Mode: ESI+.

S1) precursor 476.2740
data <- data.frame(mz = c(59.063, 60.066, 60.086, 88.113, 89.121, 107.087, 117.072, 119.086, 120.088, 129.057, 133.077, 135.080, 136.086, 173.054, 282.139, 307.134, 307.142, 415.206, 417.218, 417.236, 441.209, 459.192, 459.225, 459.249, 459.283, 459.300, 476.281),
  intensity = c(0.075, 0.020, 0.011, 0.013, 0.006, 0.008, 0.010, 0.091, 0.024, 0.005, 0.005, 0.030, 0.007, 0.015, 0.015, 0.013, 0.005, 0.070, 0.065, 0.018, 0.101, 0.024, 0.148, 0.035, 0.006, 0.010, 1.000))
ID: Low-mass fragments fit 173.054 C6H9N2O4+, 119.086 C9H11+, 88.113 C5H14N+. Observed at 0.8 min.

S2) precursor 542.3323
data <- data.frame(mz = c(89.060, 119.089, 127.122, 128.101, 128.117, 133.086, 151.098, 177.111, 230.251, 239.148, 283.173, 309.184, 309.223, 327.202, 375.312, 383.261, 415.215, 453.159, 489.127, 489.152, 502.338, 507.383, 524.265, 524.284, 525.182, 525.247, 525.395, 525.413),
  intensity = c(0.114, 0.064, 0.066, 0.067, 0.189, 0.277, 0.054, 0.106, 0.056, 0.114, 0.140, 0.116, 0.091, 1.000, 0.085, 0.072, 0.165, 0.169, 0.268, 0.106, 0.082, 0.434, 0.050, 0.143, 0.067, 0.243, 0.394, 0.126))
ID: Low-mass fragments fit 128.117 C6H14N3+, 127.122 C7H15N2+, 89.060 C4H9O2+. Observed at 0.8 min.

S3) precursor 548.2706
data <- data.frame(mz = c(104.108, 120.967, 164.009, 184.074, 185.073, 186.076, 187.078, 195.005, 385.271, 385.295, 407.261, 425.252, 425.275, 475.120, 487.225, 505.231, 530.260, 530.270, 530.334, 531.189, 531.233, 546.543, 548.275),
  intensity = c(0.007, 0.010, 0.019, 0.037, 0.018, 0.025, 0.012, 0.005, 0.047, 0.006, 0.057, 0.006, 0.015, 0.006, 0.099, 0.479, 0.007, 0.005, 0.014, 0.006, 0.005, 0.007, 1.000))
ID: A weak lead: LPE 22:6, C27H44NO7P, [M+Na]+. Observed at 1.2 min.

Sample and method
Source: Mus musculus
This injection: material: plasma; treatment: high-fat diet plus streptozotocin; strain: C57BL/6; time: 16 weeks of age
Data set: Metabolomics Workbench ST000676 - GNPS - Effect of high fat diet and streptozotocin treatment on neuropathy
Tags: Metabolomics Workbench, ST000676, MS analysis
